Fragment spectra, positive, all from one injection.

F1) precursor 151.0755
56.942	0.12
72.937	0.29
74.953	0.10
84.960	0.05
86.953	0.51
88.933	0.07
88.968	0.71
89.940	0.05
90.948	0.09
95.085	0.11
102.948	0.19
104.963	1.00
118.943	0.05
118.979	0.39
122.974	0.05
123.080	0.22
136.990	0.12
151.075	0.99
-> Ion formula probably C9H11O2+. May be an in-source fragment. Some main peaks are unassigned, so the spectrum may be mixed. The spectrum may be mixed. Retention time: 11.0 min. Collision energy 32.

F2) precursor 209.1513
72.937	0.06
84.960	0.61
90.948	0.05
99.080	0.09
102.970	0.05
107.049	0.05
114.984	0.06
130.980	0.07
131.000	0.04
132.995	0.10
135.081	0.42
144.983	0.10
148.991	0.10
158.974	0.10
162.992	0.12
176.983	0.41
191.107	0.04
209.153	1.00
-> Small ions: 135.081 C9H11O+. The spectrum may be mixed. Retention time: 10.9 min. Collision energy 32.

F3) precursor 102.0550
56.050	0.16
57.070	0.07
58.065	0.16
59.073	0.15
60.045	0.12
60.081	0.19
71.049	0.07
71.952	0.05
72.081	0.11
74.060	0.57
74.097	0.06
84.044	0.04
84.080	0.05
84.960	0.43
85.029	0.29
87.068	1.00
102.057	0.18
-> Ion C4H8NO2+, likely [M+H]+ of C4H7NO2; structure open. The spectrum may be mixed. Retention time: 10.9 min. Collision energy 32.

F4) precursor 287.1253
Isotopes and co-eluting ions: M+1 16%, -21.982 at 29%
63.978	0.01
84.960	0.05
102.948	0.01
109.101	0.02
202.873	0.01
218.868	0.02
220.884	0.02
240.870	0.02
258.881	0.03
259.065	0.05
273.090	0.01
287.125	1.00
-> The ion is C15H20NaO4+. This ion alone may not settle the call. Retention time: 11.0 min. Collision energy 32.

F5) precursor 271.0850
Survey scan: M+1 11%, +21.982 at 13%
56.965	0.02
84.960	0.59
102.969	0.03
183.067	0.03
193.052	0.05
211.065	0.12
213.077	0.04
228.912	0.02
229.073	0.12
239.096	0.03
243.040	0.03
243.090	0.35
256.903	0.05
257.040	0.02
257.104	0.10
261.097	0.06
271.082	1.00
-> Likely calcium adduct ion: CaC11H19O5+. Confidence 0.52. Retention time: 10.9 min. Collision energy 32.

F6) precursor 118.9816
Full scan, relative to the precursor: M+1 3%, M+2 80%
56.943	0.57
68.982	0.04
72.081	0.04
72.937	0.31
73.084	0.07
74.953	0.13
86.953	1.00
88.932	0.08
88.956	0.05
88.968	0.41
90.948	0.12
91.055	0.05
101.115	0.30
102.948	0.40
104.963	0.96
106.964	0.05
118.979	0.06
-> Reads as inorganic or metal-containing ion. Confidence 0.80. Retention time: 11.0 min. Collision energy 32.

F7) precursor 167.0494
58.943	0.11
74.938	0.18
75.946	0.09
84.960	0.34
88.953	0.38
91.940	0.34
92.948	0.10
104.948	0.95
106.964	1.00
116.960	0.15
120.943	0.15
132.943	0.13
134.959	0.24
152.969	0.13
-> Reads as inorganic or metal-containing ion. Confidence 0.80. The spectrum may be mixed. Retention time: 11.0 min. Collision energy 32.

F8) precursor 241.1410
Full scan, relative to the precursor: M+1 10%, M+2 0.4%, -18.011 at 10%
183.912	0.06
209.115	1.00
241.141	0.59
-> Ion formula probably C11H22NaO4+. This scan alone may not settle the call. Confidence 0.79. Retention time: 10.9 min. Collision energy 32.
Peak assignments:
m/z 209.115 C10H18NaO3+ (CH4O lost)
m/z 241.141 C11H22NaO4+ precursor

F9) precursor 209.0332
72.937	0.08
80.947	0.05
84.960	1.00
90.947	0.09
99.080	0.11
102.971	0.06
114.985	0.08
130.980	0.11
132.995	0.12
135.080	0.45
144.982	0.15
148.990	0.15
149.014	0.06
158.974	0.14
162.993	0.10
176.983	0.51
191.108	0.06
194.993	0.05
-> Reads as inorganic or metal-containing ion. Confidence 0.80. The spectrum may be mixed. Retention time: 10.9 min. Collision energy 32.

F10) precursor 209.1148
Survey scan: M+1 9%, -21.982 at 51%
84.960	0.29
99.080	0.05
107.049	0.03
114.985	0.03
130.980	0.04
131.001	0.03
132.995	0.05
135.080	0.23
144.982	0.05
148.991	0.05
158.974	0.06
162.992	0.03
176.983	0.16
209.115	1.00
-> The ion is C10H18NaO3+. This ion alone may not settle the call. Retention time: 10.9 min. Collision energy 32.

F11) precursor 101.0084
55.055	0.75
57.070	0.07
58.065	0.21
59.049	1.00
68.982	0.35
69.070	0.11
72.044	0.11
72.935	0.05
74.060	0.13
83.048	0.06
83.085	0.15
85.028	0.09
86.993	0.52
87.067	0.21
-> Mass differences fit CH4O to 68.982. The spectrum may be mixed. Retention time: 11.0 min. Collision energy 32.

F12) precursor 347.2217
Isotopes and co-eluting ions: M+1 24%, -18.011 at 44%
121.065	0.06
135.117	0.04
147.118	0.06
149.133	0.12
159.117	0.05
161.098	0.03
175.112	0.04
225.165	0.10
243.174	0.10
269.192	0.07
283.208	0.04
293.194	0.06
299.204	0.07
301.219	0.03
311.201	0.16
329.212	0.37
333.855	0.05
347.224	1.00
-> Ranked ion formulas (unconfirmed): C21H31O4+, score 0.96. If right, neutral C21H30O4, [M+H]+. Assuming C21H31O4+: peaks explained: 329.212 C21H29O3+, 311.201 C21H27O2+, 243.174 C17H23O+, 175.112 C12H15O+, 159.117 C12H15+, 149.133 C11H17+, 147.118 C11H15+, 135.117 C10H15+, 121.065 C8H9O+. Mass differences fit H2O to 329.212, 2 H2O to 311.201. Retention time: 10.9 min. Collision energy 32.

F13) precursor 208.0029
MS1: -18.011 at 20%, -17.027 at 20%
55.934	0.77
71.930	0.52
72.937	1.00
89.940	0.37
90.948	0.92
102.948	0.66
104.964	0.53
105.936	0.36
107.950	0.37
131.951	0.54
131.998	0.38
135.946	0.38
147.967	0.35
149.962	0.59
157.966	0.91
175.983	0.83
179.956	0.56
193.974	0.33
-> Reads as inorganic or metal-containing ion. Confidence 0.80. Retention time: 10.9 min. Collision energy 32.

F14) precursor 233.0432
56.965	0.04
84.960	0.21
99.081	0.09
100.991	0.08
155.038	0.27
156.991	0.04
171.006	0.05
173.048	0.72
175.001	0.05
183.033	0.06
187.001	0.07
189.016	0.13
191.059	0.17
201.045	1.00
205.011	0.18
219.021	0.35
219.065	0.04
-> Not annotated. The spectrum may be mixed. Retention time: 10.9 min. Collision energy 32.

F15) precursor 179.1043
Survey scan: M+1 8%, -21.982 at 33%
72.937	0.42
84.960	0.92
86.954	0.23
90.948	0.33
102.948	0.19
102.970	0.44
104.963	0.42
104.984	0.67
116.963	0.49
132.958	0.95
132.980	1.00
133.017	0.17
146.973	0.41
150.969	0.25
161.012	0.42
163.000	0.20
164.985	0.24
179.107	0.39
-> Ion formula probably C9H16NaO2+. This ion alone may not settle the call. Some main peaks are unassigned, so the spectrum may be mixed. Retention time: 11.1 min. Collision energy 32.

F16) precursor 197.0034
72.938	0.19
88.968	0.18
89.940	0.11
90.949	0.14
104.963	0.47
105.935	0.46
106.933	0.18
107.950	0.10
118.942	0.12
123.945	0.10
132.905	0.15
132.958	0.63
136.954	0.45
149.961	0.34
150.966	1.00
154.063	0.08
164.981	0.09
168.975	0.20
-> Reads as inorganic or metal-containing ion. Confidence 0.80. The spectrum may be mixed. Retention time: 11.0 min. Collision energy 32.

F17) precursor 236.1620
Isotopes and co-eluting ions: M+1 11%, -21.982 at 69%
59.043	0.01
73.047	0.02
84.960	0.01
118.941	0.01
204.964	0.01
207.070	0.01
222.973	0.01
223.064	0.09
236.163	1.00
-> Reads as siloxane background ion. Confidence 0.95. Retention time: 11.0 min. Collision energy 32.

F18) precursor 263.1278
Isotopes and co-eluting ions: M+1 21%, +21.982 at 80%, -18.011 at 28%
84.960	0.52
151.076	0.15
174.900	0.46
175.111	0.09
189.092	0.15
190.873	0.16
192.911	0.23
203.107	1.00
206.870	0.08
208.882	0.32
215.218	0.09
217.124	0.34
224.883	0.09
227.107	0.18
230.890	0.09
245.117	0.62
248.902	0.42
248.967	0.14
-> Ion C15H19O4+, likely [M+H]+ of C15H18O4; structure open. Retention time: 11.0 min. Collision energy 32.

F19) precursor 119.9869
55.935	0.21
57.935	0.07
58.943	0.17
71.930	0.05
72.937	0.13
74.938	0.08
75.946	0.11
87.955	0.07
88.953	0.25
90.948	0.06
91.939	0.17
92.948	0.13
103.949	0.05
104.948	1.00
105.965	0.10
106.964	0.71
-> Reads as inorganic or metal-containing ion. Confidence 0.80. The spectrum may be mixed. Retention time: 10.9 min. Collision energy 32.

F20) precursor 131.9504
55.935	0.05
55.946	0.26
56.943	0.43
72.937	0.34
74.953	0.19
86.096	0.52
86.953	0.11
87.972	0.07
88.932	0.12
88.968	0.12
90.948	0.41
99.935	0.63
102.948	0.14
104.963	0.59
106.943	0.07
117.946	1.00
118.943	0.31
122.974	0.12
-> Reads as inorganic or metal-containing ion. Confidence 0.80. The spectrum may be mixed. Retention time: 11.0 min. Collision energy 32.

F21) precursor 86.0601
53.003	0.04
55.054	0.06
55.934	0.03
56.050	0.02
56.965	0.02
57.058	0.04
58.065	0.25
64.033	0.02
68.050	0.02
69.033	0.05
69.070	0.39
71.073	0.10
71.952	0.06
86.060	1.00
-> Ion C4H8NO+, likely [M+H]+ of C4H7NO; structure open. The spectrum may be mixed. Retention time: 10.9 min. Collision energy 32.

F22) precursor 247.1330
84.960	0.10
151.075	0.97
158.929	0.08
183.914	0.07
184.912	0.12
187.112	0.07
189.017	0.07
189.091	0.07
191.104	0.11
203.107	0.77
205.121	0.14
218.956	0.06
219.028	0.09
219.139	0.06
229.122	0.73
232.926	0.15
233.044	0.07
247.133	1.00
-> [M+H-H2O]+ of C15H20O4; a weak lead is Gamma-CEHC, Cc1c(O)cc2c(c1C)OC(C)(CCC(=O)O)CC2 or something close to it. This scan alone may not settle the call. Confidence 0.54. The spectrum may be mixed. Retention time: 11.0 min. Collision energy 32.
Peak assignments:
m/z 151.075 C9H11O2+ (C6H8O lost)
m/z 187.112 C13H15O+ (C2H4O2 lost)
m/z 189.091 C12H13O2+ (C3H6O lost)
m/z 203.107 C13H15O2+ (C2H4O lost)
m/z 219.139 C14H19O2+ (CO lost)
m/z 229.122 C15H17O2+ (H2O lost)
m/z 247.133 C15H19O3+ precursor
Candidates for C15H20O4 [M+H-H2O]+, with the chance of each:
Gamma-CEHC, Cc1c(O)cc2c(c1C)OC(C)(CCC(=O)O)CC2: 0.20
Cc1cc(O)c(C)c2c1OC(C)(CCC(=O)O)CC2: 0.06
other: 0.74

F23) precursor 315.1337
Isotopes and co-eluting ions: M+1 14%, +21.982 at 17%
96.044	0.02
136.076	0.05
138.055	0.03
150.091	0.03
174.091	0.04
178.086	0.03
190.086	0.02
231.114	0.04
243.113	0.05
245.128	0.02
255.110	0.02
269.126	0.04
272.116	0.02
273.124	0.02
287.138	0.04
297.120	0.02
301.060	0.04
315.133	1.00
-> Ion formula probably C17H19N2O4+. Confidence 0.76. Retention time: 11.1 min. Collision energy 32.
Peak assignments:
m/z 96.044 C5H6NO+
m/z 136.076 C8H10NO+ (C9H9NO3 lost)
m/z 138.055 C7H8NO2+ (C10H11NO2 lost)
m/z 150.091 C9H12NO+ (C8H7NO3 lost)
m/z 174.091 C11H12NO+ (C6H7NO3 lost)
m/z 178.086 C10H12NO2+ (C7H7NO2 lost)
m/z 190.086 C11H12NO2+ (C6H7NO2 lost)
m/z 243.113 C14H15N2O2+ (C3H4O2 lost)
m/z 245.128 C14H17N2O2+ (C3H2O2 lost)
m/z 272.116 C15H16N2O3+•
m/z 273.124 C15H17N2O3+ (C2H2O lost)
m/z 287.138 C16H19N2O3+ (CO lost)
m/z 315.133 C17H19N2O4+ precursor

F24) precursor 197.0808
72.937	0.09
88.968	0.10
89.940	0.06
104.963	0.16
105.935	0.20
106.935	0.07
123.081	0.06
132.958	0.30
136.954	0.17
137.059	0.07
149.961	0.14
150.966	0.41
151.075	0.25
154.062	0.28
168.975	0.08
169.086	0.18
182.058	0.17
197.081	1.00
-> Ion C10H13O4+, likely [M+H]+ of C10H12O4; structure open. The spectrum may be mixed. Retention time: 11.0 min. Collision energy 32.

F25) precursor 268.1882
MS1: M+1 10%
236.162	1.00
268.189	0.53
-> Ion formula probably C13H27NNaO3+. This scan alone may not settle the call. Confidence 0.82. Retention time: 11.0 min. Collision energy 32.
Peak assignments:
m/z 236.162 C12H23NNaO2+ (CH4O lost)
m/z 268.189 C13H27NNaO3+ precursor

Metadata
Species: Homo sapiens
Acquired on: Thermo Q Exactive HF-X Orbitrap
Material: NIST SRM 1950 blood plasma
Run type: standard
This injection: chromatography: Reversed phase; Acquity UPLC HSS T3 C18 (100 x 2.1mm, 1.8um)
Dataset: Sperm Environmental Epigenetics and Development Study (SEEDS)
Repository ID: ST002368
